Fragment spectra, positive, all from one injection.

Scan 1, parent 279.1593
strong (over 33%) | 149.0233 [C8H5O3+]
medium (8 to 33%) | 95.0860 [C7H11+] 109.1009 [C8H13+] 135.1169 [C10H15+] 201.0453 219.0567 261.2206
weak (up to 8%) | 107.0854 [C8H11+] 137.0956 [C9H13O+] 261.1778
Call: Likely formula C16H22O4 ([M+H]+, ion C16H23O4+). Class: Benzene and substituted derivatives. (p = 0.98). It comes off at 478 s.
Possible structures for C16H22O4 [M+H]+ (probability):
  Dibutyl phthalate, CCCCOC(=O)c1ccccc1C(=O)OCCCC: 0.30
  Diisobutyl phthalate, CC(C)COC(=O)c1ccccc1C(=O)OCC(C)C: 0.07
  other: 0.63

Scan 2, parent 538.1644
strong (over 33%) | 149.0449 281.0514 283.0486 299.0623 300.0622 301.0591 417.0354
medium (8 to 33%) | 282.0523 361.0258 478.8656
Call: By mass alone: 149.0449 C5H9O5+. It comes off at 579 s.

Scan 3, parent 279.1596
strong (over 33%) | 95.0857 [C7H11+] 109.1013 [C8H13+] 123.1168 [C9H15+] 137.1327 [C10H17+] 149.0233 [C8H5O3+]
medium (8 to 33%) | 135.1171 [C10H15+] 151.1483 [C11H19+] 173.1324 [C13H17+] 209.1535 [C13H21O2+ loss of C3H2O2] 261.2213
Call: Likely formula C16H22O4 ([M+H]+, ion C16H23O4+). Class: Benzene and substituted derivatives. (p = 0.96). It comes off at 542 s.
Possible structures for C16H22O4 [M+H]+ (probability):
  Dibutyl phthalate, CCCCOC(=O)c1ccccc1C(=O)OCCCC: 0.30
  Diisobutyl phthalate, CC(C)COC(=O)c1ccccc1C(=O)OCC(C)C: 0.10
  MEHP, CCCCC(CC)COC(=O)c1ccccc1C(=O)O: 0.04
  other: 0.56

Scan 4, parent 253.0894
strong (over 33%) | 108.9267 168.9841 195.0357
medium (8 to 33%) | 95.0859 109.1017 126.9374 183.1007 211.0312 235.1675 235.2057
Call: By mass alone: 109.1017 C8H13+, 95.0859 C7H11+. It comes off at 567 s.

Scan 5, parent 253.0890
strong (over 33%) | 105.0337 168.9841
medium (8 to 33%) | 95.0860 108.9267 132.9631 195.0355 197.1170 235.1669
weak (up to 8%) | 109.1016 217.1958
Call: By mass alone: 109.1016 C8H13+, 95.0860 C7H11+. It comes off at 503 s.

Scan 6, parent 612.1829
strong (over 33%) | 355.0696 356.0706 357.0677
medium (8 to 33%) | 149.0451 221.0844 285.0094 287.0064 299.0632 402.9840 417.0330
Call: Reads as siloxane background ion. This scan alone may not settle the call. (p = 0.85). It comes off at 564 s.

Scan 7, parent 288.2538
strong (over 33%) | 106.0865 [C4H12NO2+] 227.2007 [C14H27O2+ loss of C2H7NO]
medium (8 to 33%) | 178.0710 288.2531 [C16H34NO3+ precursor]
weak (up to 8%) | 177.0677 270.2433 [C16H32NO2+ loss of H2O]
Call: Likely Lauryl diethanolamide, CCCCCCCCCCCC(=O)N(CCO)CCO or a close isomer (C16H33NO3, [M+H]+). Class: Fatty Acyls. (p = 0.83). It comes off at 569 s.
Possible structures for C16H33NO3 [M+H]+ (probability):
  Lauryl diethanolamide, CCCCCCCCCCCC(=O)N(CCO)CCO: 0.43
  other: 0.57

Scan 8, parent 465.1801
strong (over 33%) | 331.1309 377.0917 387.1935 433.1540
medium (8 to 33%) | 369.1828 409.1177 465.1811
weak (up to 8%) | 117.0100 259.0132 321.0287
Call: Losses from the precursor: CH4O to 433.1540. It comes off at 492 s.

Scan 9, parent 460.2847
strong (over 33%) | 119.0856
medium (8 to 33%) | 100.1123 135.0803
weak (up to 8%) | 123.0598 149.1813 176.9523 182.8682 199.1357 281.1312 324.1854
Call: By mass alone: 119.0856 C9H11+, 100.1123 C6H14N+. It comes off at 528 s.

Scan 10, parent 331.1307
strong (over 33%) | 175.0157 [C6H8O4P+] 331.1309 [C15H24O6P+ precursor]
medium (8 to 33%) | 98.9844 [H4O4P+] 231.0782 [C10H16O4P+] 275.0681 [C11H16O6P+ loss of C4H8]
weak (up to 8%) | 101.0598 [C5H9O2+] 181.0264 227.0468 [C10H12O4P+]
Call: Best ion formula, uncertain: C15H24O6P+. (p = 0.50). It comes off at 553 s.
Possible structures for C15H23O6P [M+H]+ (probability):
  CCCCOP(=O)(OCC1(CO)COC1)Oc1ccccc1 (in silico): 0.15
  other: 0.85

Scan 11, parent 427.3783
strong (over 33%) | 101.0599 [C5H9O2+] 111.0442 [C6H7O2+] 129.0547 [C6H9O3+]
weak (up to 8%) | 115.9352 147.0656 [C6H11O4+] 224.8812 321.8964 356.3333 378.6788 409.2309
Call: Likely formula C26H50O4 ([M+H]+, ion C26H51O4+). Class: Fatty Acyls. (p = 0.99). It comes off at 506 s.
Possible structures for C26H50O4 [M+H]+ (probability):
  bis(8-methylnonyl) hexanedioate, CC(C)CCCCCCCOC(=O)CCCCC(=O)OCCCCCCCC(C)C: 0.21
  didecyl hexanedioate, CCCCCCCCCCOC(=O)CCCCC(=O)OCCCCCCCCCC: 0.08
  bis(5-methyl-2-propan-2-ylhexyl) hexanedioate, CC(C)CCC(COC(=O)CCCCC(=O)OCC(CCC(C)C)C(C)C)C(C)C: 0.03
  other: 0.68

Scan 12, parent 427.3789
strong (over 33%) | 101.0599 [C5H9O2+] 111.0442 [C6H7O2+] 129.0547 [C6H9O3+]
weak (up to 8%) | 199.0280 199.1234 243.1729 260.9730 374.6584 378.2243 380.3777
Call: Likely formula C26H50O4 ([M+H]+, ion C26H51O4+). Class: Fatty Acyls. (p = 0.98). It comes off at 571 s.
Possible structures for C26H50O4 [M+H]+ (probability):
  bis(8-methylnonyl) hexanedioate, CC(C)CCCCCCCOC(=O)CCCCC(=O)OCCCCCCCC(C)C: 0.21
  didecyl hexanedioate, CCCCCCCCCCOC(=O)CCCCC(=O)OCCCCCCCCCC: 0.08
  bis(5-methyl-2-propan-2-ylhexyl) hexanedioate, CC(C)CCC(COC(=O)CCCCC(=O)OCC(CCC(C)C)C(C)C)C(C)C: 0.03
  other: 0.68

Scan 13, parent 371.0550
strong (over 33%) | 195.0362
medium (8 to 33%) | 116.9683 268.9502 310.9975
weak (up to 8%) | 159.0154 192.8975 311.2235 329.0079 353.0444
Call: Reads as metal adduct ion. (p = 0.78). It comes off at 591 s.

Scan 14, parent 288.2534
strong (over 33%) | 106.0864 [C4H12NO2+] 288.2531 [C16H34NO3+ precursor]
medium (8 to 33%) | 178.0709 227.2006 [C14H27O2+ loss of C2H7NO]
weak (up to 8%) | 177.0678 270.2431 [C16H32NO2+ loss of H2O]
Call: Likely Lauryl diethanolamide, CCCCCCCCCCCC(=O)N(CCO)CCO or a close isomer (C16H33NO3, [M+H]+). Class: Fatty Acyls. (p = 0.83). It comes off at 507 s.
Possible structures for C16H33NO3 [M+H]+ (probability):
  Lauryl diethanolamide, CCCCCCCCCCCC(=O)N(CCO)CCO: 0.43
  other: 0.57

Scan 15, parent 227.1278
strong (over 33%) | 95.0857 [C7H11+] 109.1013 [C8H13+] 121.1009 [C9H13+] 135.1168 [C10H15+ loss of C2H4O4] 149.1325 [C11H17+ loss of CH2O4] 191.1793 209.1655 209.1902
medium (8 to 33%) | 100.1123 123.1170 [C9H15+]
Call: Likely formula C12H18O4 ([M+H]+, ion C12H19O4+). (p = 0.77). It comes off at 465 s.

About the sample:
Source: Mus musculus
Instrument: LTQ Orbitrap Velos Pro
Study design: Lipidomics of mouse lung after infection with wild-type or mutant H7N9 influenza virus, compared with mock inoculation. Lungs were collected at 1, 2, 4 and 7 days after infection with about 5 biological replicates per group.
Treatment: mock inoculation (PBS)
Method: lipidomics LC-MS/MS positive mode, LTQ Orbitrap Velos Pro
Time: 7 days
Material: lung
Title: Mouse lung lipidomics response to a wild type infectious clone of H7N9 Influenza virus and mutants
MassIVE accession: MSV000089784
